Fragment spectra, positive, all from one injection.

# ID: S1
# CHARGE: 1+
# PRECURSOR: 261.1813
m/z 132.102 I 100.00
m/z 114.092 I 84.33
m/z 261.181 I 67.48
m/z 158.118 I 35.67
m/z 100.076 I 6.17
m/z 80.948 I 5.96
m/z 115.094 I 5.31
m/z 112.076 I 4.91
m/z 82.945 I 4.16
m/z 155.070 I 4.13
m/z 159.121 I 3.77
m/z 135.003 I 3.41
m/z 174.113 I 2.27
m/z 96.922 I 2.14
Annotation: Tentative composition C12H25N2O4+. It comes off at 0.4 min.
Peak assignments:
100.076 C5H10NO+ loss of C7H15NO3
112.076 C6H10NO+ loss of C6H15NO3
114.092 C6H12NO+ loss of C6H13NO3
132.102 C6H14NO2+ loss of C6H11NO2
158.118 C8H16NO2+ loss of C4H9NO2
261.181 precursor

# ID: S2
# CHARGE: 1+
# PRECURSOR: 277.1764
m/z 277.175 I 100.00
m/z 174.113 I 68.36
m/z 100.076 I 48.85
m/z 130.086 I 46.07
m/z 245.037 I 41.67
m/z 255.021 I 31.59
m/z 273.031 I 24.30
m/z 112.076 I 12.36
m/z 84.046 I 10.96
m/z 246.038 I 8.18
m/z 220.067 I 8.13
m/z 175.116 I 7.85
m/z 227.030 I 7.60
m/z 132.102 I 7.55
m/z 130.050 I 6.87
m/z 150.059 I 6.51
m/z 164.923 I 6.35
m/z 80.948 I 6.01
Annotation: Likely formula C12H24N2O5 ([M+H]+, ion C12H25N2O5+). Class: Oxazinanes. This scan alone may not settle the call. It comes off at 0.4 min.
Possible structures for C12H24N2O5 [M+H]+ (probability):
[O-][N+]1(CCOCC[N+]2([O-])CCOCC2)CCOCC1 (in silico) 0.12
4-[2-(2-morpholin-4-yloxyethoxy)ethoxy]morpholine, C(CON1CCOCC1)OCCON1CCOCC1 0.03
not listed 0.85
Peak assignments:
100.076 C5H10NO+ loss of C7H15NO4
112.076 C6H10NO+ loss of C6H15NO4
130.050 C5H8NO3+ loss of C7H17NO2
130.086 C6H12NO2+ loss of C6H13NO3
132.102 C6H14NO2+ loss of C6H11NO3
174.113 C8H16NO3+ loss of C4H9NO2
277.175 precursor

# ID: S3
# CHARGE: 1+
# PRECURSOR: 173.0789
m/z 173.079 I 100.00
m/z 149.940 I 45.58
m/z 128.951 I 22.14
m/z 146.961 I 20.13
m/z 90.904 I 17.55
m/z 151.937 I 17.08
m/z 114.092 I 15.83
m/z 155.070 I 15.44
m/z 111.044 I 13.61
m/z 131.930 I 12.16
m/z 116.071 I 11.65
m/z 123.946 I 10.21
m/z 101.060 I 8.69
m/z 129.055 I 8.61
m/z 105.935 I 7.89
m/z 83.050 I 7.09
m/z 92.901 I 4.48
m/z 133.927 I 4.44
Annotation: Small ions: 116.071 C5H10NO2+, 101.060 C5H9O2+. It comes off at 0.5 min.

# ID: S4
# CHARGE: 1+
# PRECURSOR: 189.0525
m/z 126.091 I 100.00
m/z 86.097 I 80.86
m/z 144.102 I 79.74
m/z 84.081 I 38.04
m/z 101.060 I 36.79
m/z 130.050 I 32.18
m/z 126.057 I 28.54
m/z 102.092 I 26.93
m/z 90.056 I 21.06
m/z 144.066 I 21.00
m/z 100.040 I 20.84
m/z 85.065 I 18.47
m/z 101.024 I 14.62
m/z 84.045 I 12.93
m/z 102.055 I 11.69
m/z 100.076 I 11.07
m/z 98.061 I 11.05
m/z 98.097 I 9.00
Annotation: Small ions: 130.050 C5H8NO3+, 102.055 C4H8NO2+, 101.024 C4H5O3+, 100.076 C5H10NO+, 100.040 C4H6NO2+, 98.061 C5H8NO+, 85.065 C5H9O+, 84.081 C5H10N+, 84.045 C4H6NO+. Possible markers: 84.081 (lysine or pipecolate immonium). It comes off at 0.5 min.

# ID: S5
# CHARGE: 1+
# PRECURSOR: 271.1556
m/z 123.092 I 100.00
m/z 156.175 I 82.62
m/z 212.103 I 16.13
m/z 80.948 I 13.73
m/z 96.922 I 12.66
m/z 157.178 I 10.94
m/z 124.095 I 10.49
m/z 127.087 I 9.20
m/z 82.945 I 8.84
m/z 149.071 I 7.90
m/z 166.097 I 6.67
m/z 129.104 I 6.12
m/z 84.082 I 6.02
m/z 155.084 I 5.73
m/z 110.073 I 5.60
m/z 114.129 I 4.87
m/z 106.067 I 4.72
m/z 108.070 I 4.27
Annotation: Tentative composition C15H19N4O+. This scan alone may not settle the call. It comes off at 0.5 min.

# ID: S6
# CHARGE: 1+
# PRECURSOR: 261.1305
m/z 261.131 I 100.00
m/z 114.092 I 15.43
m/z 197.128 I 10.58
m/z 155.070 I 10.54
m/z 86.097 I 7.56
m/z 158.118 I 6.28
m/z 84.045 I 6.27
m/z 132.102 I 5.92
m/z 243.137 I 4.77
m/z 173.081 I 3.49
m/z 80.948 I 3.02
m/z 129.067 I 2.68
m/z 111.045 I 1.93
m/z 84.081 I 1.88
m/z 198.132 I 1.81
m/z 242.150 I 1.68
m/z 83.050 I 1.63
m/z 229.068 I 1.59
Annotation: Small ions: 83.050 C5H7O+. It comes off at 0.6 min.

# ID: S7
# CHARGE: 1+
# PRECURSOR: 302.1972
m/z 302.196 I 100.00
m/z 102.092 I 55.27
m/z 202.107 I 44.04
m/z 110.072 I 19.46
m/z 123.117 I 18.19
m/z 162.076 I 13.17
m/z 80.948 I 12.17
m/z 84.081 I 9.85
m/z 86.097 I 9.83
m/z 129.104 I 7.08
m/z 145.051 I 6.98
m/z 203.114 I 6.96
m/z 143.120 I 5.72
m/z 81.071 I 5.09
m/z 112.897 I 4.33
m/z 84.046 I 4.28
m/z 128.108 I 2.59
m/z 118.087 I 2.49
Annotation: Tentative composition C15H28NO5+. It comes off at 0.5 min.
Possible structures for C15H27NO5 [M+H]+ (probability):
CC1(C)CC(O)CC(C)(C)N1CCOC(=O)CCC(=O)O 0.41
CC1(C)CC(OC(=O)CCC(=O)O)CC(C)(C)N1CCO 0.08
not listed 0.51
Peak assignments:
84.046 C4H6NO+
84.081 C5H10N+
86.097 C5H12N+
102.092 C5H12NO+
118.087 C5H12NO2+ loss of C10H16O3
123.117 C9H15+ loss of C6H13NO5
128.108 C7H14NO+ loss of C8H14O4
162.076 C6H12NO4+ loss of C9H16O
202.107 C9H16NO4+ loss of C6H12O
302.196 precursor

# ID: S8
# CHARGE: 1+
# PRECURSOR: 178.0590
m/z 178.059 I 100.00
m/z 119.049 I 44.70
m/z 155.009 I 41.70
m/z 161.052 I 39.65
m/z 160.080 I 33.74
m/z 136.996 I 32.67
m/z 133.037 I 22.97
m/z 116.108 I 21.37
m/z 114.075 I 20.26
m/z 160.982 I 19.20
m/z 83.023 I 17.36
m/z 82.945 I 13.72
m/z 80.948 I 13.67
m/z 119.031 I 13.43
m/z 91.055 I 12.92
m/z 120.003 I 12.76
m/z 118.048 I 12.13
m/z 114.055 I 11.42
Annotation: Ion formula C6H9N3NaO2+; adduct and structure open. This ion alone may not settle the call. Some main peaks are unassigned, so the spectrum may be mixed. It comes off at 0.3 min.

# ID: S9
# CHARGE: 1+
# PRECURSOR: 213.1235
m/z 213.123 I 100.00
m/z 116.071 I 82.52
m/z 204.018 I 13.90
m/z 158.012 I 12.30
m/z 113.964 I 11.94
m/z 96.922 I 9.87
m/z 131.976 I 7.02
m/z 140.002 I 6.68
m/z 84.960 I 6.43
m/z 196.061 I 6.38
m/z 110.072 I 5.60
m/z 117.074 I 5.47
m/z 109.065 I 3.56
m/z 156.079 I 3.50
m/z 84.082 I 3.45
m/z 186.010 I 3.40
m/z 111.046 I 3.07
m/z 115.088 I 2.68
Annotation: Tentative composition C10H17N2O3+. Class: Carboxylic acids and derivatives. It comes off at 0.5 min.
Peak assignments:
109.065 C7H9O+ loss of C3H8N2O2
116.071 C5H10NO2+ loss of C5H7NO
213.123 precursor

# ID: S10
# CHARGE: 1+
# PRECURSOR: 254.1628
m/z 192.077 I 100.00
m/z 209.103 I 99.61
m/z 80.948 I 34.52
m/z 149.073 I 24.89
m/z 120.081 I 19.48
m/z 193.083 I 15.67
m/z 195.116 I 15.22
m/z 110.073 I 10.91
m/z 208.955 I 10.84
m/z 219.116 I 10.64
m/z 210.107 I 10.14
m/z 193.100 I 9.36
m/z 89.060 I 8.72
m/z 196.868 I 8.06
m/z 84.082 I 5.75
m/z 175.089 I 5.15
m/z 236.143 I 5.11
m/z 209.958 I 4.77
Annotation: Small ions: 120.081 C8H10N+, 89.060 C4H9O2+. Possible markers: 120.081 (phenylalanine immonium). It comes off at 0.5 min.

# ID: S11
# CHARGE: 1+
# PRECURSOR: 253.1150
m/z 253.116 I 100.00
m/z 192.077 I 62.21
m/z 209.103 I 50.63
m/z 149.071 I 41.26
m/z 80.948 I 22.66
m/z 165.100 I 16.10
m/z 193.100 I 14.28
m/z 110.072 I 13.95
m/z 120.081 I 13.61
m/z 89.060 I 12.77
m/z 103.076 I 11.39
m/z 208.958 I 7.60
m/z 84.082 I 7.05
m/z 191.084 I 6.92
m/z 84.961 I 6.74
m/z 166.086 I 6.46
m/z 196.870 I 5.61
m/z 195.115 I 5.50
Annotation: Small ions: 103.076 C5H11O2+, 89.060 C4H9O2+. Possible markers: 89.060 (polyethylene glycol unit). It comes off at 0.6 min.

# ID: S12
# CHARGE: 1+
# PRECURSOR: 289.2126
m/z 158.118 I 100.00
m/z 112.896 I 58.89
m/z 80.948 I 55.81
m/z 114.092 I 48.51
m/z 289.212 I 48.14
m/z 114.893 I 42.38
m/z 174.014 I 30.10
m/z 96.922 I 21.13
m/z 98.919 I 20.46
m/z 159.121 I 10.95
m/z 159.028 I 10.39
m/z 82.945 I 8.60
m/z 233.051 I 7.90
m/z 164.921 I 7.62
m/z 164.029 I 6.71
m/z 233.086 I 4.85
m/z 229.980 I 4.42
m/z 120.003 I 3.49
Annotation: Tentative composition C14H29N2O4+. Some main peaks are unassigned, so the spectrum may be mixed. It comes off at 0.4 min.

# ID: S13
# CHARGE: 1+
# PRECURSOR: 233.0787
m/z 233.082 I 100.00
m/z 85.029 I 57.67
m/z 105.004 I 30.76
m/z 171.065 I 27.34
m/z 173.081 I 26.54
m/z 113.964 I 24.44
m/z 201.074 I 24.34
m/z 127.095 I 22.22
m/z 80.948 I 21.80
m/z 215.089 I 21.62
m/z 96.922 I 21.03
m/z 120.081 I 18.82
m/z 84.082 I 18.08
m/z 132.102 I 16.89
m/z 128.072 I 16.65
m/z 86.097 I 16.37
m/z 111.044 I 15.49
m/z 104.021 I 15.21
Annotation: Small ions: 128.072 C6H10NO2+, 86.097 C5H12N+, 85.029 C4H5O2+. Possible markers: 86.097 (leucine or isoleucine immonium). It comes off at 0.6 min.

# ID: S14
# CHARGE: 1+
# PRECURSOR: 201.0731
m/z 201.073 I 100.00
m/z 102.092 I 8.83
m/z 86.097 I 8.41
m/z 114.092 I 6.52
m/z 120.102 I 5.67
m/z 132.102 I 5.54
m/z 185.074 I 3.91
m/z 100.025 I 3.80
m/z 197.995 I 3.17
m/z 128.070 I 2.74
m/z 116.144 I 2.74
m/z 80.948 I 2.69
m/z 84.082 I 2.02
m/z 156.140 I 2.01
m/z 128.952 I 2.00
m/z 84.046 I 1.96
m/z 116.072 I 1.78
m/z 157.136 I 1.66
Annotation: No confident match or formula. It comes off at 0.6 min.

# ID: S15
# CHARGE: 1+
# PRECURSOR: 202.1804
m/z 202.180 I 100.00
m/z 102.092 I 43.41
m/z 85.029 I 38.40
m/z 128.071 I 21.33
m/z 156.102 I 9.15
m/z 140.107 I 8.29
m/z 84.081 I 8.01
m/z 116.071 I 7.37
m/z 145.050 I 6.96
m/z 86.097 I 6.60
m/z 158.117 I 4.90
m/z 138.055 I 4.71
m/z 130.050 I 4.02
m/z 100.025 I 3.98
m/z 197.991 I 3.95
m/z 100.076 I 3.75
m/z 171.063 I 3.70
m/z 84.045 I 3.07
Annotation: Likely formula C11H23NO2 ([M+H]+, ion C11H24NO2+). It comes off at 0.4 min.
Possible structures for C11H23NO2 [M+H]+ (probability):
4-Hydroxy-1-(2-hydroxyethyl)-2,2,6,6-tetramethylpiperidine, CC1(C)CC(O)CC(C)(C)N1CCO 0.19
not listed 0.81
Peak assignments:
84.045 C4H6NO+ loss of C7H18O
84.081 C5H10N+ loss of C6H14O2
85.029 C4H5O2+ loss of C7H19N
86.097 C5H12N+ loss of C6H12O2
100.076 C5H10NO+ loss of C6H14O
102.092 C5H12NO+ loss of C6H12O
116.071 C5H10NO2+ loss of C6H14
140.107 C8H14NO+ loss of C3H10O
158.117 C8H16NO2+ loss of C3H8
202.180 precursor

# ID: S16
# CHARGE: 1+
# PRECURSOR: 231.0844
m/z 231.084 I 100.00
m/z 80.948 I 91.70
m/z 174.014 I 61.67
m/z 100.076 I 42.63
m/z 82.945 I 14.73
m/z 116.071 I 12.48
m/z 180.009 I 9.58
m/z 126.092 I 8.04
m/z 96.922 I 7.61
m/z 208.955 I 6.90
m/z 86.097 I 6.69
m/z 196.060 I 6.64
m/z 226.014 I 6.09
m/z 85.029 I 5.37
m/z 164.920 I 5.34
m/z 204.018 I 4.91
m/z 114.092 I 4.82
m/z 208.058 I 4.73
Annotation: Tentative composition C9H12N4NaO2+. This spectrum alone may not be enough to confirm it. It comes off at 0.4 min.

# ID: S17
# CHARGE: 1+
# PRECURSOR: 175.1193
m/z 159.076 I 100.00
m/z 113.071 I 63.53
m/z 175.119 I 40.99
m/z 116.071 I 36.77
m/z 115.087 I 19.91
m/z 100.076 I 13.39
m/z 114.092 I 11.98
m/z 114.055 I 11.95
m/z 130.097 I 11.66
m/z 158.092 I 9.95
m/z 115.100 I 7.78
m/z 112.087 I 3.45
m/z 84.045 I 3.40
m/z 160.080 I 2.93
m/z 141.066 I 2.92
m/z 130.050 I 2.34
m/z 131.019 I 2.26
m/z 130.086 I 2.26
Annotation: Ion formula C6H15N4O2+; adduct and structure open. It comes off at 0.4 min.
Peak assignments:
100.076 C5H10NO+ loss of CH5N3O
113.071 C5H9N2O+ loss of CH6N2O
114.055 C5H8NO2+ loss of CH7N3
115.087 C5H11N2O+ loss of CH4N2O
116.071 C5H10NO2+ loss of CH5N3
130.097 C5H12N3O+ loss of CH3NO
158.092 C6H12N3O2+ loss of NH3
175.119 precursor

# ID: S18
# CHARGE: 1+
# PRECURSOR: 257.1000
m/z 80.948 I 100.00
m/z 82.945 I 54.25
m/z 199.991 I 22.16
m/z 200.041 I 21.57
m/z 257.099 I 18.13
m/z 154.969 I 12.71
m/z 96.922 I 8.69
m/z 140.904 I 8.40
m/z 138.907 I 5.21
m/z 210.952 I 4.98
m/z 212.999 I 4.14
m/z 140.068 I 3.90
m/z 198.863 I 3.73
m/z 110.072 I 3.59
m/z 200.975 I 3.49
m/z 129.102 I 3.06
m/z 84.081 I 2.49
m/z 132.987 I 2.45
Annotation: Tentative composition C11H14N4NaO2+. This ion alone may not settle the call. Some main peaks are unassigned, so the spectrum may be mixed. It comes off at 0.4 min.

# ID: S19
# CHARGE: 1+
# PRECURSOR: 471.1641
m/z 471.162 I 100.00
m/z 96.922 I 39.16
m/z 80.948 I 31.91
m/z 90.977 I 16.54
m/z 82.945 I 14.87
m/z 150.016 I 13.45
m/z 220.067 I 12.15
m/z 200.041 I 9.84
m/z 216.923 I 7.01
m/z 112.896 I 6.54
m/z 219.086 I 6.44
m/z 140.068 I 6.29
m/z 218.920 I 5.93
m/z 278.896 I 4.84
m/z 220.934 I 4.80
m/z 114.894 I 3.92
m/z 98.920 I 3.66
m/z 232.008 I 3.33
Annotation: Tentative composition C20H32KO10+. This ion alone may not settle the call. It comes off at 0.3 min.

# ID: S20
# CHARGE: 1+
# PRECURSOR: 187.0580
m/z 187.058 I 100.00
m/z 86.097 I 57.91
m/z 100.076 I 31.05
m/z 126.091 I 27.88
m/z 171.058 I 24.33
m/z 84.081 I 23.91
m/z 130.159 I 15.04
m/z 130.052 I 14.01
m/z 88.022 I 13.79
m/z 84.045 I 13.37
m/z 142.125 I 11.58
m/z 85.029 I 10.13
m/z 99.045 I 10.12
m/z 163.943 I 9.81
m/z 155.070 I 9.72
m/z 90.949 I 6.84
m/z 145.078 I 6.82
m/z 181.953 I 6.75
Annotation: Small ions: 84.045 C4H6NO+. Possible markers: 84.045 (glutamate or glutamine fragment). It comes off at 0.5 min.

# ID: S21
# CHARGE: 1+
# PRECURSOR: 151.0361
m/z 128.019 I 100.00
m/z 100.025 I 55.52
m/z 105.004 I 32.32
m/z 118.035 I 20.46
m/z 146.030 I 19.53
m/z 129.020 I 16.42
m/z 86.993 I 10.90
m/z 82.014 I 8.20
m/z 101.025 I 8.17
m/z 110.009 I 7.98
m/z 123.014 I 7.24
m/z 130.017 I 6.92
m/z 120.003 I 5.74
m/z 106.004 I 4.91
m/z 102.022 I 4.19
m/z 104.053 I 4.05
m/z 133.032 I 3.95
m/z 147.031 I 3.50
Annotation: Probably not a sample metabolite as such: magnesium adduct ion, MgC5H7N2O2+. It comes off at 0.4 min.

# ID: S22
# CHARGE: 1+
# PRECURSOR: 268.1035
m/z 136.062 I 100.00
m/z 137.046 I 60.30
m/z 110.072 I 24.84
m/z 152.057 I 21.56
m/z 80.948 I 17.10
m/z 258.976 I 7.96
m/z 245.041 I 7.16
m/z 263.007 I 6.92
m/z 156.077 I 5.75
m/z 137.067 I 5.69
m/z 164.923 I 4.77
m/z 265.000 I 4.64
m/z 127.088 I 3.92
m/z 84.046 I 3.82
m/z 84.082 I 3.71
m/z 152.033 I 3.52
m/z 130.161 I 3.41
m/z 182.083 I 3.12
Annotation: Likely Adenosine, Nc1ncnc2c1ncn2C1OC(CO)C(O)C1O (C10H13N5O4, [M+H]+). Class: Purine nucleosides. It comes off at 0.5 min.
Possible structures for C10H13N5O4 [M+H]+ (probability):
Adenosine, Nc1ncnc2c1ncn2C1OC(CO)C(O)C1O 0.75
not listed 0.25
Peak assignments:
110.072 C5H8N3+ loss of C5H6N2O4
136.062 C5H6N5+ protonated adenine
137.046 C5H5N4O+ loss of C5H9NO3
152.057 C5H6N5O+ loss of C5H8O3
156.077 C6H10N3O2+ loss of C4H4N2O2

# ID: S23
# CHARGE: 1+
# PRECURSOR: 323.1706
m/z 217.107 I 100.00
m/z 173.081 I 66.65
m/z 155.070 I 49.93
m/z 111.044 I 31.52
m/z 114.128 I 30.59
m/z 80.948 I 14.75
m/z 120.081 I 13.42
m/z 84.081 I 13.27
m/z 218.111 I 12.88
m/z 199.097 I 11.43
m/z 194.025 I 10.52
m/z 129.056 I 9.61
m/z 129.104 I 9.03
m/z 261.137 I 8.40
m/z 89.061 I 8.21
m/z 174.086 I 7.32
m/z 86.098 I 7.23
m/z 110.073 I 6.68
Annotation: Small ions: 120.081 C8H10N+, 114.128 C7H16N+, 84.081 C5H10N+. It comes off at 0.5 min.

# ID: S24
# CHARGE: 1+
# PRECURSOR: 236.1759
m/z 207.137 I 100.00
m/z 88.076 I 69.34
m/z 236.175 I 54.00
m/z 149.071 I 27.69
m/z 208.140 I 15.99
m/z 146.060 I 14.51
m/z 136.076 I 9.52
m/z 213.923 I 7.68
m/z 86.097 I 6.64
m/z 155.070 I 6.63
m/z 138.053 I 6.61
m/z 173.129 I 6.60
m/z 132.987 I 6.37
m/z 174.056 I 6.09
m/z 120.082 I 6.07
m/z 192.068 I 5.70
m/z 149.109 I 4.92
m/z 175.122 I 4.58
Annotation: Small ions: 88.076 C4H10NO+, 86.097 C5H12N+. Candidate ion formulas, none certain: C13H22N3O+ 0.28. It comes off at 0.6 min.

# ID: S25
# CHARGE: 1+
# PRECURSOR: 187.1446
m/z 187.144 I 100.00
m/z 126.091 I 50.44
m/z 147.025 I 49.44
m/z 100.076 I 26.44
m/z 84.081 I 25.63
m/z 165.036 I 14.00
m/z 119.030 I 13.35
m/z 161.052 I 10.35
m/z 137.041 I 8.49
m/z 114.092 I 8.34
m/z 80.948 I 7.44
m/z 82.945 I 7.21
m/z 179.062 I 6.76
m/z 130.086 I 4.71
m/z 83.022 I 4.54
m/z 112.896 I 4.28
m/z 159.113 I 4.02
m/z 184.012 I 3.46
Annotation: Tentative composition C9H19N2O2+. It comes off at 0.3 min.

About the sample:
Organism: Homo sapiens
Instrument: Q Exactive
Study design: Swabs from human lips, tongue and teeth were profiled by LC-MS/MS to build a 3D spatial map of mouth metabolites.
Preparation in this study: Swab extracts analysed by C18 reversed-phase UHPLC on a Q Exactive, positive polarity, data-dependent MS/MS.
Method: C18 RP-UHPLC, Q Exactive, positive mode
Material: mouth swab
Dataset: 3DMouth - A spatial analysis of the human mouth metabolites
Keywords: Human, Swab, Mouth, Teeth
